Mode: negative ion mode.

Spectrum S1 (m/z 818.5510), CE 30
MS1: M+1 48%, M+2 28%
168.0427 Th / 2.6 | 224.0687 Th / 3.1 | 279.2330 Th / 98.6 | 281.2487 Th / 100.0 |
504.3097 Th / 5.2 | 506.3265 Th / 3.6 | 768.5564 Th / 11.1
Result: Best ion formula, uncertain: C44H82ClNO8P-. Estimated probability 0.66. RT 11.2 min.
Peak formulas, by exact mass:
- m/z 281.2487 C18H33O2-
- m/z 279.2330 C18H31O2-

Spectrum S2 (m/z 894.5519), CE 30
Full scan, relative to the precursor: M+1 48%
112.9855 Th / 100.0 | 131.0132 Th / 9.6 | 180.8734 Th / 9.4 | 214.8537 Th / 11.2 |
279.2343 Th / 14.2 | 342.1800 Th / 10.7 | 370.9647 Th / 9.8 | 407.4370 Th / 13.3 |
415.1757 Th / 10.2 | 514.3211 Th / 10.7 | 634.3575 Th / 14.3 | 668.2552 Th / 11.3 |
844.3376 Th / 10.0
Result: Best ion formula, uncertain: C48H81NO12P-. A better scan would help confirm this. Some main peaks are unassigned, so the spectrum may be mixed. RT 11.2 min.

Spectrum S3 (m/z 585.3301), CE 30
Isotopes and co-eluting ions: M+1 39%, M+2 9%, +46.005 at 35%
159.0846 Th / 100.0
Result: Formula candidates: C27H53O11S- 0.23. RT 11.2 min.

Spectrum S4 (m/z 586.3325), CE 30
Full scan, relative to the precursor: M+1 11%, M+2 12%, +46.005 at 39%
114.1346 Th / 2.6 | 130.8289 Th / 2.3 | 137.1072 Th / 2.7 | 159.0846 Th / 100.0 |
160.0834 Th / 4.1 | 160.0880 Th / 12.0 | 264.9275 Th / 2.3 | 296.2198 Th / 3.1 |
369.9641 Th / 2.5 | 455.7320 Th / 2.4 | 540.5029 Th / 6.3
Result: Formula candidates: C32H48N3O5S- 0.21. RT 11.2 min.

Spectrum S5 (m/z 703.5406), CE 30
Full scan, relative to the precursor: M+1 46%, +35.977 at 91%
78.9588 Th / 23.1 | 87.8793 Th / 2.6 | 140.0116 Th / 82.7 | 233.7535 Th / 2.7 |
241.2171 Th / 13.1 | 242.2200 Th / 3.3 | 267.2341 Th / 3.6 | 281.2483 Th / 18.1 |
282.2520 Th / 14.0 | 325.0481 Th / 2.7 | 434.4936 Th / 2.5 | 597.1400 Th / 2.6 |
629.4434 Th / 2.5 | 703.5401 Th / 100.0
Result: Best ion formula, uncertain: C38H76N2O7P-. This ion alone may not settle the call. Estimated probability 0.68. RT 11.2 min.
Peak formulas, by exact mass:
- m/z 703.5401 C38H76N2O7P- (precursor)
- m/z 281.2483 C18H33O2-
- m/z 267.2341 C17H31O2-
- m/z 241.2171 C15H29O2-
- m/z 140.0116 C2H7NO4P-
- m/z 78.9588 O3P-

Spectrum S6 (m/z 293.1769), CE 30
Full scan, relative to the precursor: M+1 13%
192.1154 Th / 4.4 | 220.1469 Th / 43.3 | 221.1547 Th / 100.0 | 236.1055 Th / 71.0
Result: Formula candidates: C17H25O4- 0.78. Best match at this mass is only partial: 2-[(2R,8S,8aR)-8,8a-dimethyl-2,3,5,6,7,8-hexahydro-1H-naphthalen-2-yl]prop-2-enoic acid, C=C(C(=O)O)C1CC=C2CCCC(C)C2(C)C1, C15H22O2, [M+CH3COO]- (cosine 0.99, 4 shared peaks). RT 11.2 min.

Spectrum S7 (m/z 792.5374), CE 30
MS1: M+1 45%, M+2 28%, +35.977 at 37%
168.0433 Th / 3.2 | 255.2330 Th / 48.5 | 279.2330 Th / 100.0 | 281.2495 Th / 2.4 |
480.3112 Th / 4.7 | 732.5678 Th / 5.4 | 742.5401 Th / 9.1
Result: Tentatively the lipid PC 34:2 (C42H80NO8P, [M+Cl]-). Estimated probability 0.52. RT 11.2 min.
Peak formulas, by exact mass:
- m/z 279.2330 C18H31O2-
- m/z 255.2330 C16H31O2-

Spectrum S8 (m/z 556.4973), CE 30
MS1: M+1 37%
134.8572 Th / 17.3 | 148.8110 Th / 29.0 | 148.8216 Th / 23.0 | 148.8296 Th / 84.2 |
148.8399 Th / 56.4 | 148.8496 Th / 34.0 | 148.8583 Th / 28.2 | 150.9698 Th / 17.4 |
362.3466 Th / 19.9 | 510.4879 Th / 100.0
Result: The ion is C33H66NO5-. A better scan would help confirm this. Some main peaks are unassigned, so the spectrum may be mixed. RT 11.2 min.

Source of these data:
Source: Helicoverpa armigera
MS platform: Thermo Fusion Tribrid Orbitrap
Study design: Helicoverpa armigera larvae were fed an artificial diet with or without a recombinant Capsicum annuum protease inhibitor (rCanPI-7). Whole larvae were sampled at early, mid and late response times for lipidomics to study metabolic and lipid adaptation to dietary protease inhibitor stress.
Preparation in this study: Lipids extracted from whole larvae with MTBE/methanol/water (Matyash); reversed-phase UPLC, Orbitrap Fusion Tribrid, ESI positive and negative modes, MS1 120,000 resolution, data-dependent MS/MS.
Sample: method: negative mode; time: mid response (12-24 h); material: whole larvae; medium: artificial diet; treatment: artificial diet with rCanPI-7 protease inhibitor
Project: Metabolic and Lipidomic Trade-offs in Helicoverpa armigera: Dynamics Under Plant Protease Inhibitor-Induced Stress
